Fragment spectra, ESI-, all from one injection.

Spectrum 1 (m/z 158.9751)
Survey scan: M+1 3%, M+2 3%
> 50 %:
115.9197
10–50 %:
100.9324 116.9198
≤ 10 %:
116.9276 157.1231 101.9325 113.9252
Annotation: Likely inorganic or metal-containing ion. Observed at 760 s. Energy setting: 24.

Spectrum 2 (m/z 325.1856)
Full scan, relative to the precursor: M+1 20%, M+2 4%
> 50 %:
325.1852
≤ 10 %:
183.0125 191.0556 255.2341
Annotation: Tentative composition C18H29O3S-. Observed at 761 s. Energy setting: 24.

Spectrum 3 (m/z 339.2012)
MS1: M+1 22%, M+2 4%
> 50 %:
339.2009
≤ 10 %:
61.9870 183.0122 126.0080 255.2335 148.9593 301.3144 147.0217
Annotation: Tentative composition C19H31O3S-. This scan alone may not settle the call. Observed at 763 s. Energy setting: 24.

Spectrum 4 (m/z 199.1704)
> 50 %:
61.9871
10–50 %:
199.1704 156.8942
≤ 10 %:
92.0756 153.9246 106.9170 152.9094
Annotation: Likely inorganic or metal-containing ion. The spectrum may be mixed. Observed at 762 s. Energy setting: 24.

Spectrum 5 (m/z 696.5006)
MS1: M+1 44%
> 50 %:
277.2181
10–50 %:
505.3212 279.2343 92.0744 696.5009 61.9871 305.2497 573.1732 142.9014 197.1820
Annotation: Tentative composition C39H71NO7P-. Observed at 765 s. Energy setting: 24.
Peak formulas, by exact mass: 696.5009 precursor | 305.2497 C20H33O2- | 279.2343 C18H31O2- | 277.2181 C18H29O2-

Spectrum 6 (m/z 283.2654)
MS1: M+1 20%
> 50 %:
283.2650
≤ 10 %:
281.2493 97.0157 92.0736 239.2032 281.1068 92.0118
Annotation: The ion is C18H35O2-. Possibly formed in the source. Observed at 765 s. Energy setting: 24.

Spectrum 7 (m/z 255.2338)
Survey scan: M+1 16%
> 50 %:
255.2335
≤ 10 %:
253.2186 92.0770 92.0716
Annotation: Tentative composition C16H31O2-. Possibly formed in the source. Observed at 764 s. Energy setting: 24.

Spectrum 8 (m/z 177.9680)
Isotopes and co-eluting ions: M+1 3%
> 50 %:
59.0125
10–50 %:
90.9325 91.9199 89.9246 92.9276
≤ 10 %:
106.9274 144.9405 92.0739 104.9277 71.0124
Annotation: Likely inorganic or metal-containing ion. Observed at 761 s. Energy setting: 24.

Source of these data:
Source: Homo sapiens
MS platform: Thermo Q Exactive Orbitrap
Sample metadata: genotype: IFITM3 overexpression; strain: THP1; material: cultured cells; chromatography: Reversed phase; ACQUITY UPLC HSS T3 (150 x 2.1mm,1.8um); group: THP1 Oe-IFITM3
Dataset: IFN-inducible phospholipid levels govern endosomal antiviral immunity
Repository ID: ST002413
